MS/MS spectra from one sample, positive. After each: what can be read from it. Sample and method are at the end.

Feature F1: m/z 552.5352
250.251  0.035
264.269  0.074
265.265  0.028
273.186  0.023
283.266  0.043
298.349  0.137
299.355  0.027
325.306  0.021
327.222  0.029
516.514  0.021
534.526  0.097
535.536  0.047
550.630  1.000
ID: Ion formula probably C35H70NO3+. Some main peaks are unassigned, so the spectrum may be mixed. Eluted at 10.1 min.

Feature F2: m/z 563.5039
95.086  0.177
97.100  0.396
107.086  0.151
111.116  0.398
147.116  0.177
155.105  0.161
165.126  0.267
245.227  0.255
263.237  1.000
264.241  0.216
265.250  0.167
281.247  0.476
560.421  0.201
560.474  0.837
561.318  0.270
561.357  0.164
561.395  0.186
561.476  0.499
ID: Ion formula probably C36H67O4+. Confidence 0.89. Eluted at 10.1 min.
Assigned peaks: m/z 95.086 C7H11+; m/z 97.100 C7H13+; m/z 107.086 C8H11+; m/z 111.116 C8H15+; m/z 147.116 C11H15+; m/z 155.105 C9H15O2+; m/z 245.227 C18H29+; m/z 263.237 C18H31O+; m/z 281.247 C18H33O2+

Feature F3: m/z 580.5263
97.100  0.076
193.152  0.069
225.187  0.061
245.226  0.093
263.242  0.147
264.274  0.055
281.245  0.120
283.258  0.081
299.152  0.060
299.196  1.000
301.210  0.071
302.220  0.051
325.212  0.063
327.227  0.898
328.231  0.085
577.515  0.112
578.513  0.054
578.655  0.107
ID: Ion formula probably C36H70NO4+. A better scan would help confirm this. Some main peaks are unassigned, so the spectrum may be mixed. Eluted at 10.1 min.

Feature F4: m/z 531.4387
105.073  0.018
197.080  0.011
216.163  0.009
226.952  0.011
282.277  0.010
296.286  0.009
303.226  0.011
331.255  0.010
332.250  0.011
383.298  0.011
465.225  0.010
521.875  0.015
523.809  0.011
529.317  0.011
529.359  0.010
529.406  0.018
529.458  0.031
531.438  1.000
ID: Ion formula probably C32H60NaO4+. This ion alone may not settle the call. Eluted at 10.1 min.

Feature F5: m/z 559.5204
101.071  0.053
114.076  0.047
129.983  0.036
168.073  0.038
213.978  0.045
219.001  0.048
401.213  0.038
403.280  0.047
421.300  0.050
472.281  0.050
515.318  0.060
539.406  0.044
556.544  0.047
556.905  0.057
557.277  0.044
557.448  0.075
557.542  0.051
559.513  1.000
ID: Ion formula probably C34H68N2NaO2+. This ion alone may not settle the call. Eluted at 10.3 min.

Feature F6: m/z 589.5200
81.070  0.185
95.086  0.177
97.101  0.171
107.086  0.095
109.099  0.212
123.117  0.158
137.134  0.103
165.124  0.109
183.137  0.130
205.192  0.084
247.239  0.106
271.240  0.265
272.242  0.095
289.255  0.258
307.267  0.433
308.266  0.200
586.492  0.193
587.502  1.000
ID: Ion formula probably C38H69O4+. Eluted at 10.3 min.

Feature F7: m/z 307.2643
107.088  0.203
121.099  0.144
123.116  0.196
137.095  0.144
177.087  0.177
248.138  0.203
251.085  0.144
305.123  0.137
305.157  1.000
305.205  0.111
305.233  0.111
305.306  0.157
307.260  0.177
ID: Likely formula C20H34O2 ([M+H]+, ion C20H35O2+). Some main peaks are unassigned, so the spectrum may be mixed. Eluted at 10.3 min.

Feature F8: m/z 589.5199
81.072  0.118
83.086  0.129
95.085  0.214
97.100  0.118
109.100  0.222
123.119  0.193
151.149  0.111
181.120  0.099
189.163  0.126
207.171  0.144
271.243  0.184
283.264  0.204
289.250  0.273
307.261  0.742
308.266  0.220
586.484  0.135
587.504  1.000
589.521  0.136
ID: Ion formula probably C38H69O4+. Eluted at 10.3 min.

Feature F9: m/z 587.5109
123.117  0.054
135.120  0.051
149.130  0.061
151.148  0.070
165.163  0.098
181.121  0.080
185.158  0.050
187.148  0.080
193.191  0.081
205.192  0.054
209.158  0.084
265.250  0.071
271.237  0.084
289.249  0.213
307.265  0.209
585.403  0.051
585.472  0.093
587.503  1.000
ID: By mass alone: 151.148 C11H19+, 123.117 C9H15+. Eluted at 10.3 min.

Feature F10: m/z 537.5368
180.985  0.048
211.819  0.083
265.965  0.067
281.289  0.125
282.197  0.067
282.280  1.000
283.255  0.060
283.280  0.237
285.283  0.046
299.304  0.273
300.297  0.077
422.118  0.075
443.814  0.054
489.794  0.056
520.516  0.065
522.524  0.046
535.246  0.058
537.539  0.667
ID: Likely formula C34H68N2O2 ([M+H]+, ion C34H69N2O2+). Class: Fatty Acyls. Confidence 0.86. Eluted at 10.3 min.
Chance of each structure for C34H68N2O2 [M+H]+: N-[2-(hexadecanoylamino)ethyl]hexadecanamide, CCCCCCCCCCCCCCCC(=O)NCCNC(=O)CCCCCCCCCCCCCCC 0.39; 2-hexyl-N-[2-(2-hexyldecanoylamino)ethyl]decanamide, CCCCCCCCC(CCCCCC)C(=O)NCCNC(=O)C(CCCCCC)CCCCCCCC 0.04; other 0.57
Assigned peaks: m/z 282.280 C18H36NO+; m/z 299.304 C18H39N2O+; m/z 537.539 C34H69N2O2+ (precursor)

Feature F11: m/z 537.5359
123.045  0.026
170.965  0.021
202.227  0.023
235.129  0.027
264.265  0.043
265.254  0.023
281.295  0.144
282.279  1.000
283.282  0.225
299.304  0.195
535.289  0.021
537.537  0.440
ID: Tentatively N-[2-(hexadecanoylamino)ethyl]hexadecanamide, CCCCCCCCCCCCCCCC(=O)NCCNC(=O)CCCCCCCCCCCCCCC or a related isomer (C34H68N2O2, [M+H]+). A better scan would help confirm this. Confidence 0.59. Eluted at 10.4 min.
Chance of each structure for C34H68N2O2 [M+H]+: N-[2-(hexadecanoylamino)ethyl]hexadecanamide, CCCCCCCCCCCCCCCC(=O)NCCNC(=O)CCCCCCCCCCCCCCC 0.59; other 0.41
Assigned peaks: m/z 281.295 C18H37N2+; m/z 282.279 C18H36NO+; m/z 299.304 C18H39N2O+; m/z 537.537 C34H69N2O2+ (precursor)

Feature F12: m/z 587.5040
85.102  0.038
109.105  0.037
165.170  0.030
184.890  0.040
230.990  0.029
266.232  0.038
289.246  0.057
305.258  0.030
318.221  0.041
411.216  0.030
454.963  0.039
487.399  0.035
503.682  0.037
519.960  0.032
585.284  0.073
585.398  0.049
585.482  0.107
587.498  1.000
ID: Ion formula probably C36H68NaO4+. This ion alone may not settle the call. Eluted at 10.4 min.

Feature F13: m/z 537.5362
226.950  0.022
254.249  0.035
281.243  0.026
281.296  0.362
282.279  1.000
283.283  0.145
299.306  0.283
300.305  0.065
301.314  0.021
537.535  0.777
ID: Tentatively N-[2-(hexadecanoylamino)ethyl]hexadecanamide, CCCCCCCCCCCCCCCC(=O)NCCNC(=O)CCCCCCCCCCCCCCC or a related isomer (C34H68N2O2, [M+H]+). Class: Fatty Acyls. Confidence 0.66. Eluted at 10.4 min.
Chance of each structure for C34H68N2O2 [M+H]+: N-[2-(hexadecanoylamino)ethyl]hexadecanamide, CCCCCCCCCCCCCCCC(=O)NCCNC(=O)CCCCCCCCCCCCCCC 0.66; other 0.34
Assigned peaks: m/z 281.296 C18H37N2+; m/z 282.279 C18H36NO+; m/z 299.306 C18H39N2O+; m/z 537.535 C34H69N2O2+ (precursor)

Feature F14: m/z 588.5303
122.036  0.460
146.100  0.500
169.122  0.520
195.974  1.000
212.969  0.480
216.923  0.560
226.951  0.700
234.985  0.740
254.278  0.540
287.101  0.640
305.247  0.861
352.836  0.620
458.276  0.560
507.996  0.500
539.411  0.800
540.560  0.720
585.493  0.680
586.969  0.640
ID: Ion formula C36H71NNaO3+; adduct and structure open. This ion alone may not settle the call. Eluted at 10.4 min.

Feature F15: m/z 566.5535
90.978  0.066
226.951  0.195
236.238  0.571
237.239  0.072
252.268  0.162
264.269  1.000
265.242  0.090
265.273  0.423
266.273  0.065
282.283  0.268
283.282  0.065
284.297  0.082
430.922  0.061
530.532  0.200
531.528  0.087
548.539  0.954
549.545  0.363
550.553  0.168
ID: Likely the lipid Cer 36:1;O2 (C36H71NO3, [M+H]+). Confidence 0.79. Eluted at 10.4 min.
Assigned peaks: m/z 236.238 C16H30N+; m/z 252.268 C17H34N+; m/z 264.269 C18H34N+; m/z 530.532 C36H68NO+ (loss of 2 H2O); m/z 548.539 C36H70NO2+ (loss of H2O)

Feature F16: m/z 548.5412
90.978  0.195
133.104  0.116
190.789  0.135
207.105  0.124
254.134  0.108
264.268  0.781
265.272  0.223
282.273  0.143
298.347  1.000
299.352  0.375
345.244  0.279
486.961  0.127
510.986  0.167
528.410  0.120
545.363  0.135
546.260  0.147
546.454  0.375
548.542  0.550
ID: Ion formula probably C36H70NO2+. Some main peaks are unassigned, so the spectrum may be mixed. Eluted at 10.4 min.

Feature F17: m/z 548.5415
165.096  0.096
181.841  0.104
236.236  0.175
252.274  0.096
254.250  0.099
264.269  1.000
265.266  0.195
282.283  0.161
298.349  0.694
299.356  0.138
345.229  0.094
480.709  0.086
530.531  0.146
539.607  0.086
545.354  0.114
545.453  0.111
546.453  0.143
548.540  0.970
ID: Ion formula C36H70NO2+; adduct and structure open. Eluted at 10.4 min.

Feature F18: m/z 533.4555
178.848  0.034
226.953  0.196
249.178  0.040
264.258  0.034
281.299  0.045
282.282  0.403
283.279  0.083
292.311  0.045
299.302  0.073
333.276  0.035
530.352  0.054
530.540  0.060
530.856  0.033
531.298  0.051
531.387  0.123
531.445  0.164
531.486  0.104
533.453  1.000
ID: Ion formula probably C29H61N2O6+. A better scan would help confirm this. Eluted at 10.5 min.

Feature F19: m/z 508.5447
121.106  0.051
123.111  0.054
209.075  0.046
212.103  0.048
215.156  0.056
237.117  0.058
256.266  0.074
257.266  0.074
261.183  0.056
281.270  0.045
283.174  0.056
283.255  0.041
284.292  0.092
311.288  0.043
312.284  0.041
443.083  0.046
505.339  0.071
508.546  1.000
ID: Ion formula probably C34H70NO+. Eluted at 10.5 min.

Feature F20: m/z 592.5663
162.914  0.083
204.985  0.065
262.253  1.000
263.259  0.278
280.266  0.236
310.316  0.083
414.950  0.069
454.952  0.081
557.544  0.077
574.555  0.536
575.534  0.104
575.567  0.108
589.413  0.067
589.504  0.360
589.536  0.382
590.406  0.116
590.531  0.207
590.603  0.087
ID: Tentatively the lipid Cer 38:2;O2 (C38H73NO3, [M+H]+). Eluted at 10.5 min.

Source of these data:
Organism or sample type: Homo sapiens
Instrument: impact
Extract: ethanol-water (9:1)
Time: day 2
Method: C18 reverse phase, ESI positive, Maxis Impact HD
Clinical group: healthy
Material: feces
Project: Malawi Legume Study
